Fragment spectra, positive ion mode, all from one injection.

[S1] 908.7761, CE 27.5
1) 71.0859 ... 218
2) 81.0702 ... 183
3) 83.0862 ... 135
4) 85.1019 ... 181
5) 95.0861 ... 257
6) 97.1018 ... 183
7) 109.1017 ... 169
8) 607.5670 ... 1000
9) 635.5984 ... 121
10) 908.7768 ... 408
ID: Ion formula probably C57H104NaO6+. The spectrum may be mixed. RT = 25.5 min

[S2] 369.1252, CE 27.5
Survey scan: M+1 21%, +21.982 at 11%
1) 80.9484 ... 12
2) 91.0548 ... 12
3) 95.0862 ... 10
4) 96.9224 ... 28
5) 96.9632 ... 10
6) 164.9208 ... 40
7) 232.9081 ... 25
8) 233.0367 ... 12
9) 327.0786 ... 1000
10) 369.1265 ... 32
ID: Tentatively 2-Isopropylphenyl diphenyl phosphate, CC(C)c1ccccc1OP(=O)(Oc1ccccc1)Oc1ccccc1 (C21H21O4P, [M+H]+). Class: Organic phosphoric acids and derivatives. RT = 25.5 min.
Annotated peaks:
m/z 369.1265 C21H22O4P+ precursor
m/z 327.0786 C18H16O4P+ (loss of C3H6)
Possible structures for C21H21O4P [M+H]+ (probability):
0.56 2-Isopropylphenyl diphenyl phosphate, CC(C)c1ccccc1OP(=O)(Oc1ccccc1)Oc1ccccc1
0.16 diphenyl (4-propan-2-ylphenyl) phosphate, CC(C)c1ccc(OP(=O)(Oc2ccccc2)Oc2ccccc2)cc1
0.28 none of these

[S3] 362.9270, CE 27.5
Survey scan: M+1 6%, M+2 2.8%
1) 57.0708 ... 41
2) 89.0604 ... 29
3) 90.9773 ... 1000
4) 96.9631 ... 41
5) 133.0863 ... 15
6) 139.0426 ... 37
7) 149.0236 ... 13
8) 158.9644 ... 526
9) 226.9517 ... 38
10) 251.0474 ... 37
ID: Reads as salt cluster ion (C5H5O10Na6+). RT = 25.5 min

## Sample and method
Sample origin: Homo sapiens
MS platform: Thermo Q Exactive Orbitrap
Sample: material: adipose tissue; clinical group: healthy; extract: hexane phase (neutral lipids); chromatography: Reversed phase; Thermo Accucore C18 (150 x 2.1mm,2.6um); sample source: Gluteal WAT; extraction phase: HEX
Title: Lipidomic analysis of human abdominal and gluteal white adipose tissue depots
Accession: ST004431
